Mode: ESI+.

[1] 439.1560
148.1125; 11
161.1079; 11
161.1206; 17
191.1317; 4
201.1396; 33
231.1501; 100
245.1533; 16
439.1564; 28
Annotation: By mass alone: 161.1079 C10H13N2+, 148.1125 C10H14N+. Formula candidates: C21H23N6O3S+ 0.26. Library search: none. Retention time: 363 s.

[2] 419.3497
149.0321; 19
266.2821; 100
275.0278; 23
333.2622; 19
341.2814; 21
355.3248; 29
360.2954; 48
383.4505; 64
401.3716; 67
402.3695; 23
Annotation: No formula scored well. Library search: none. Retention time: 509 s.

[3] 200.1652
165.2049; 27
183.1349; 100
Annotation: Best ion formula, uncertain: C11H22NO2+. Retention time: 540 s.

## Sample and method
Species: Homo sapiens
MS platform: LTQ Orbitrap Velos
Material: cells
Treatment: mock infection
Strain: HEK293T-ACE2
Study: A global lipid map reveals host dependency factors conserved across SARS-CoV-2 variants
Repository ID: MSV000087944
